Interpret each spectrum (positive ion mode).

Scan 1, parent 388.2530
(133.085, 1000) (C6H13O3+ from *CCOCCOCCO),(177.113, 346) (C8H17O4+ from *CCOCCOCCOCCO),(371.228, 178) (C16H35O9+),(205.076, 74),(206.092, 74),(327.194, 68),(221.137, 66),(177.076, 63) (C7H13O5+),(133.051, 57) (C5H9O4+),(272.192, 55)
(327.064, 51),(149.012, 50),(240.128, 50),(233.033, 49)
Call: [M+NH4]+ of C16H34O9, probably Octaethylene glycol, OCCOCCOCCOCCOCCOCCOCCOCCO. Class: Organooxygen compounds. Eluted at 2.7 min.
Possible structures for C16H34O9 [M+NH4]+ (probability): 0.88 Octaethylene glycol, OCCOCCOCCOCCOCCOCCOCCOCCO | 0.12 not listed

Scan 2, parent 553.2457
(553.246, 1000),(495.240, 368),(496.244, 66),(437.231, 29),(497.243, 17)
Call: Tentative composition C26H42NaO9S+. Another ion of the same compound would help confirm this. Eluted at 3.2 min.

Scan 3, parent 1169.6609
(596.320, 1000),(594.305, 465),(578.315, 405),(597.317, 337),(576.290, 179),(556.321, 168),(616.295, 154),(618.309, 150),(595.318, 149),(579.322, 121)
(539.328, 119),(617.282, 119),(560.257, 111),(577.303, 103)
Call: Tentative composition C58H102N2NaO16S2+. Another ion of the same compound would help confirm this. Some main peaks are unassigned, so the spectrum may be mixed. Eluted at 4.6 min.

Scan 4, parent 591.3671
(520.310, 1000) (C29H46NO5S+),(502.296, 764) (C29H44NO4S+),(253.194, 536) (C19H25+),(126.023, 389) (C2H8NO3S+),(521.308, 382),(236.058, 305) (C8H14NO5S+),(321.255, 289),(503.297, 288),(377.281, 188),(264.088, 165)
(213.166, 137) (C13H25S+),(254.195, 132),(522.308, 118) (C25H48NO8S+),(538.316, 115) (C29H48NO6S+)
Call: Tentatively CC(CCC(O)C(C)C(=O)NCCS(=O)(=O)O)C1CCC2C3C(O)CC4CC(O)CCC4(C)C3CC(O)C12C (C29H51NO8S, [M+NH4]+). Eluted at 4.4 min.
Possible structures for C29H51NO8S [M+NH4]+ (probability): 0.58 CC(CCC(O)C(C)C(=O)NCCS(=O)(=O)O)C1CCC2C3C(O)CC4CC(O)CCC4(C)C3CC(O)C12C | 0.42 not listed

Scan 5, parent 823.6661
(184.073, 1000) (C5H15NO4P+),(640.598, 211),(185.076, 130),(764.602, 119),(764.564, 86),(765.596, 58),(146.974, 54),(641.615, 53),(638.490, 50) (C37H69NO5P+),(419.313, 44)
(618.606, 44),(461.325, 44),(761.440, 44),(403.312, 42)
Call: Tentatively the lipid SM 43:4;O2 (C48H91N2O6P, [M+H]+). Eluted at 7.8 min.

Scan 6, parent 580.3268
(148.005, 1000) (C2H7NNaO3S+),(542.291, 874),(544.303, 604),(526.302, 281),(543.292, 273),(545.315, 248),(150.002, 178),(560.299, 136),(562.319, 129) (C29H49NNaO6S+),(258.038, 124)
(524.286, 121),(453.294, 99),(546.298, 99),(417.274, 98)
Call: [M+Na]+ of C29H51NO7S; a weak lead is CC(CCCC(C)C1CCC2C3C(O)CC4CC(O)CCC4(C)C3CC(O)C12C)C(=O)NCCS(=O)(=O)O or something close to it. Eluted at 5.1 min.
Possible structures for C29H51NO7S [M+Na]+ (probability): 0.10 CC(CCCC(C)C1CCC2C3C(O)CC4CC(O)CCC4(C)C3CC(O)C12C)C(=O)NCCS(=O)(=O)O | 0.05 CC(CCC(O)C(C)C(=O)NCCS(=O)(=O)O)C1CCC2C3C(O)CC4CC(O)CCC4(C)C3CCC12C (in silico) | 0.85 not listed

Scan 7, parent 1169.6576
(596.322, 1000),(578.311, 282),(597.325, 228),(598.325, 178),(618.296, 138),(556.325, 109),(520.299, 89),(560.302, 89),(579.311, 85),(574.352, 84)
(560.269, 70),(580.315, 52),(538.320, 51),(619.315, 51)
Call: Tentative composition C58H102N2NaO16S2+. Another ion of the same compound would help confirm this. Some main peaks are unassigned, so the spectrum may be mixed. Eluted at 4.5 min.

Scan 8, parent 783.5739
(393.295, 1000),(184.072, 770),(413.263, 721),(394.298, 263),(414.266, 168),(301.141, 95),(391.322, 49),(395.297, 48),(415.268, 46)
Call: Tentative composition C44H81NO8P+. What was isolated is the M+1 isotope of that ion. Eluted at 8.2 min.

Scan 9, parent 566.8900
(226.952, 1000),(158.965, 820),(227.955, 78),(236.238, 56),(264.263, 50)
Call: Probably not a sample metabolite as such: salt cluster ion, C8O8F12Na5+. Eluted at 9.9 min.

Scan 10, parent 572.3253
(251.178, 1000) (C19H23+),(393.281, 686),(126.022, 554) (C2H8NO3S+),(518.280, 504) (C25H44NO8S+),(502.303, 440),(500.282, 437) (C29H42NO4S+),(267.173, 402) (C19H23O+),(269.189, 369) (C19H25O+),(253.196, 357),(536.308, 342)
(520.303, 327),(213.166, 292) (C13H25S+),(375.263, 289),(281.223, 277)
Call: Tentative composition C29H50NO8S+. A better scan would help confirm this. Eluted at 4.2 min.

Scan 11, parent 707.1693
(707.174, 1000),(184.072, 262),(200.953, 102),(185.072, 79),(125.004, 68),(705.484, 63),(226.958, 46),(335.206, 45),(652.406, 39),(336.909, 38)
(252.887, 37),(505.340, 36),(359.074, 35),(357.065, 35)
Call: Likely siloxane background ion. A better scan would help confirm this. Eluted at 8.5 min.

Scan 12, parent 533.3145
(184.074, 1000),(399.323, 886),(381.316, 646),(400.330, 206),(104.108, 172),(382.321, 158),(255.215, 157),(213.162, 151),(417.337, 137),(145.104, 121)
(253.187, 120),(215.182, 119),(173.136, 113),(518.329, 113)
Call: Unknown. Eluted at 4.9 min.

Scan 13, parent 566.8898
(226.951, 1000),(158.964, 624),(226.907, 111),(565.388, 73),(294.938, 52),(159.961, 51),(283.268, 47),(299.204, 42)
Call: Likely inorganic or metal-containing ion. Eluted at 9.9 min.

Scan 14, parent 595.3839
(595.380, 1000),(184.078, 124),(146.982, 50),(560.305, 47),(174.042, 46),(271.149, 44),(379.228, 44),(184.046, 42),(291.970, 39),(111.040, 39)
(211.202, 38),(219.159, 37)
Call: Tentative composition C31H56NaO9+. Another ion of the same compound would help confirm this. Eluted at 6.6 min.

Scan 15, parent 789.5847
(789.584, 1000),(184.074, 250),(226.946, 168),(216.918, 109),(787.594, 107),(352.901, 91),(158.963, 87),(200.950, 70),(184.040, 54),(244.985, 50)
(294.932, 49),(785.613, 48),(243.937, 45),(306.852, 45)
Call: Tentative composition C46H82N2O6P+. A better scan would help confirm this. Eluted at 9.6 min.

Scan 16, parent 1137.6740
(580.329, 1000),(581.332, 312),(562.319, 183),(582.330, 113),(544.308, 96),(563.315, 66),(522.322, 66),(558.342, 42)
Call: Tentative composition C58H102N2NaO14S2+. Some main peaks are unassigned, so the spectrum may be mixed. Eluted at 4.9 min.

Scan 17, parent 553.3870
(313.178, 1000) (C15H30NaO3S+),(553.388, 266) (precursor),(314.181, 176),(263.196, 72) (C15H28NaO2+),(315.178, 71)
Call: C30H58NaO5S+; most likely C30H58O5S as [M+Na]+. No structure assigned. Eluted at 8.9 min.
Possible structures for C30H58O5S [M+Na]+ (probability): 0.37 Didodecyl 3,3'-sulphinylbispropionate, CCCCCCCCCCCCOC(=O)CC[S+]([O-])CCC(=O)OCCCCCCCCCCCC | 0.63 not listed

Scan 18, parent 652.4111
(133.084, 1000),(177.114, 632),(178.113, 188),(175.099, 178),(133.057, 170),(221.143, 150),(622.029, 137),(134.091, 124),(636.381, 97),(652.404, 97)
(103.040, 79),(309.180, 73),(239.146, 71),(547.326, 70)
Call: Ion formula C28H62NO15+; adduct and structure open. Some main peaks are unassigned, so the spectrum may be mixed. Eluted at 3.4 min.

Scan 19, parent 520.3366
(184.073, 1000) (C5H15NO4P+),(104.108, 137) (C5H14NO+),(146.983, 124),(313.278, 71),(520.342, 62) (precursor),(125.001, 54),(185.074, 51),(337.275, 43),(258.114, 43)
Call: Tentatively the lipid LPC 18:2 (C26H50NO7P, [M+H]+). Eluted at 5.8 min.

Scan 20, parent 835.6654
(184.073, 1000) (C5H15NO4P+),(429.257, 306),(652.595, 264),(776.588, 222) (C46H83NO6P+),(777.604, 164),(427.246, 134),(146.980, 96),(653.603, 93),(375.271, 91),(778.606, 79)
(654.636, 77),(430.258, 74),(777.535, 61),(778.466, 54)
Call: C49H92N2O6P+; most likely C49H91N2O6P as [M+H]+. No structure assigned. Eluted at 7.3 min.

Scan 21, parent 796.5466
(184.073, 1000),(613.481, 201),(737.475, 127) (C39H71NaO9P+),(146.982, 87) (C2H5NaO4P+),(614.488, 73),(796.551, 67) (precursor),(738.479, 63),(413.269, 55) (C26H37O4+),(737.416, 40)
Call: Tentative composition C42H80NNaO9P+. Eluted at 8.1 min.

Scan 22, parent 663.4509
(495.265, 1000) (C30H40O4P+),(551.323, 488),(439.200, 425) (C26H32O4P+),(496.265, 346),(607.382, 233),(383.138, 177) (C22H24O4P+),(552.332, 155),(497.264, 102),(495.180, 97),(440.206, 96)
(608.388, 88),(226.953, 82),(553.326, 77),(663.449, 68) (precursor)
Call: [M+H]+ of C42H63O4P, probably Tris(2,4-di-tert-butylphenyl)phosphate, CC(C)(C)c1ccc(OP(=O)(Oc2ccc(C(C)(C)C)cc2C(C)(C)C)Oc2ccc(C(C)(C)C)cc2C(C)(C)C)c(C(C)(C)C)c1. Eluted at 9.8 min.
Possible structures for C42H63O4P [M+H]+ (probability): 0.82 Tris(2,4-di-tert-butylphenyl)phosphate, CC(C)(C)c1ccc(OP(=O)(Oc2ccc(C(C)(C)C)cc2C(C)(C)C)Oc2ccc(C(C)(C)C)cc2C(C)(C)C)c(C(C)(C)C)c1 | 0.18 not listed

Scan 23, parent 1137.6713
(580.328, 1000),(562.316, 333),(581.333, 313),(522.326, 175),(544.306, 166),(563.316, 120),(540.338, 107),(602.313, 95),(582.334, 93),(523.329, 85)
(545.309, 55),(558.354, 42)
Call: Tentative composition C58H102N2NaO14S2+. Some main peaks are unassigned, so the spectrum may be mixed. Eluted at 4.8 min.

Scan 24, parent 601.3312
(341.302, 1000) (C21H41O3+),(342.310, 244),(155.014, 126),(261.032, 70),(173.021, 67) (C3H10O6P+),(95.087, 55),(184.082, 51),(98.986, 46)
Call: Probably LPI 18:0, C27H53O12P, as [M+H]+. Eluted at 6.7 min.

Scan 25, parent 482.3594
(184.074, 1000),(104.105, 310),(482.358, 297) (precursor),(125.001, 117),(124.984, 73),(127.039, 68) (C6H7O3+),(113.100, 62),(176.058, 60),(421.286, 56),(269.120, 55)
(105.094, 50)
Call: Probably LPC O-16:0, C24H52NO6P, as [M+H]+. Eluted at 6.1 min.

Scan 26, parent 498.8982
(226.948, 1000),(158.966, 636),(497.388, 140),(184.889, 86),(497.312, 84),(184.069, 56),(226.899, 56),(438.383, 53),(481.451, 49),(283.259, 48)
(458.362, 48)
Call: Likely inorganic or metal-containing ion. A better scan would help confirm this. Eluted at 9.2 min.

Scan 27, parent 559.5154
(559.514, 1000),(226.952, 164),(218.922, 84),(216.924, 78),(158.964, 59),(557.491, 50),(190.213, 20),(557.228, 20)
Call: Likely inorganic or metal-containing ion. Eluted at 9.9 min.

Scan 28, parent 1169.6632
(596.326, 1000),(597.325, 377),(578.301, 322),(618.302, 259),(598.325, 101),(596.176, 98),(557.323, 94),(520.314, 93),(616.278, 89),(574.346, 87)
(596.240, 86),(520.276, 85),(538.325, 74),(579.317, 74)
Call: Tentative composition C58H102N2NaO16S2+. Another ion of the same compound would help confirm this. Some main peaks are unassigned, so the spectrum may be mixed. Eluted at 4.5 min.

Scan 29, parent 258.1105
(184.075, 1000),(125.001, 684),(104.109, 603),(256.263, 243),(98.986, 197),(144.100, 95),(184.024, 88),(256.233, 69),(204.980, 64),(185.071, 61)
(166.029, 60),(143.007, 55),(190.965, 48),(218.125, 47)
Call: Ion formula C8H21NO6P+; adduct and structure open. A better scan would help confirm this. Eluted at 0.3 min.

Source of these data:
Source given for the study: animalia
Acquired on: maXis
Preparation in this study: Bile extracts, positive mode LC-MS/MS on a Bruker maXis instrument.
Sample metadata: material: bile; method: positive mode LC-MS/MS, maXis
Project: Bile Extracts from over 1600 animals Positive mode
